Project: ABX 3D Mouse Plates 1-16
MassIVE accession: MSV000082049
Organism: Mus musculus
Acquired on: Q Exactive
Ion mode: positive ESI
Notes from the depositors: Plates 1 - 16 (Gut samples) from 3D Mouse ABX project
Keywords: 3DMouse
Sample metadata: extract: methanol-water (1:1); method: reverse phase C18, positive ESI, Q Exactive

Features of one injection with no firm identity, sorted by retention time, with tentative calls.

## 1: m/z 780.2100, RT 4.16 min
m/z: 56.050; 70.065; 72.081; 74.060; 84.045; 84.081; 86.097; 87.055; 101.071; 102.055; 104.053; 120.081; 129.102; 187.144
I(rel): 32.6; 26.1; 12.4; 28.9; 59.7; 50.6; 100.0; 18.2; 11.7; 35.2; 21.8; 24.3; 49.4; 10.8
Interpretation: Low-mass fragments fit 129.102 C6H13N2O+, 120.081 C8H10N+, 102.055 C4H8NO2+, 101.071 C4H9N2O+, 87.055 C3H7N2O+, 86.097 C5H12N+, 84.081 C5H10N+, 84.045 C4H6NO+, 74.060 C3H8NO+, 72.081 C4H10N+, 70.065 C4H8N+, 56.050 C3H6N+. Possible markers: 120.081 (phenylalanine immonium), 86.097 (leucine or isoleucine immonium), 84.081 (lysine or pipecolate immonium).

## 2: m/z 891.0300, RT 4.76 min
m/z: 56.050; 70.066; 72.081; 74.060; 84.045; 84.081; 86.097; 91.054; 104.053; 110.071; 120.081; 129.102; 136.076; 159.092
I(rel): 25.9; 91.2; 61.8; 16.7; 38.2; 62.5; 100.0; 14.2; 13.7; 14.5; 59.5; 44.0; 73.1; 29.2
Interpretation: Low-mass fragments fit 159.092 C10H11N2+, 136.076 C8H10NO+, 129.102 C6H13N2O+, 120.081 C8H10N+, 110.071 C5H8N3+, 91.054 C7H7+, 86.097 C5H12N+, 84.081 C5H10N+, 84.045 C4H6NO+, 74.060 C3H8NO+, 72.081 C4H10N+, 70.066 C4H8N+, 56.050 C3H6N+. Possible markers: 159.092 (tryptophan immonium), 136.076 (tyrosine immonium), 120.081 (phenylalanine immonium).

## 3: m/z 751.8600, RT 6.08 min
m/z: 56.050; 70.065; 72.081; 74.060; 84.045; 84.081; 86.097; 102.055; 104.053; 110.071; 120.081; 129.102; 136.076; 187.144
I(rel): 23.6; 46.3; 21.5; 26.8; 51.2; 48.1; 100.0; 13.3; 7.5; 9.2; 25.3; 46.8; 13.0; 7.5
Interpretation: Low-mass fragments fit 136.076 C8H10NO+, 129.102 C6H13N2O+, 120.081 C8H10N+, 110.071 C5H8N3+, 102.055 C4H8NO2+, 86.097 C5H12N+, 84.081 C5H10N+, 84.045 C4H6NO+, 74.060 C3H8NO+, 72.081 C4H10N+, 70.065 C4H8N+, 56.050 C3H6N+. Possible markers: 120.081 (phenylalanine immonium), 86.097 (leucine or isoleucine immonium), 84.081 (lysine or pipecolate immonium).

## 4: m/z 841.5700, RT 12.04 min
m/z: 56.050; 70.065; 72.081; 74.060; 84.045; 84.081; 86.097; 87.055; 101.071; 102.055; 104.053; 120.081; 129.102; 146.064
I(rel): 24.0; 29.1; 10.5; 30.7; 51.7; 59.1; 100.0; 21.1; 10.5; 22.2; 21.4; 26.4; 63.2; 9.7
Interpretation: Low-mass fragments fit 129.102 C6H13N2O+, 120.081 C8H10N+, 102.055 C4H8NO2+, 101.071 C4H9N2O+, 87.055 C3H7N2O+, 86.097 C5H12N+, 84.081 C5H10N+, 84.045 C4H6NO+, 74.060 C3H8NO+, 72.081 C4H10N+, 70.065 C4H8N+, 56.050 C3H6N+. Possible markers: 120.081 (phenylalanine immonium), 86.097 (leucine or isoleucine immonium), 84.081 (lysine or pipecolate immonium).
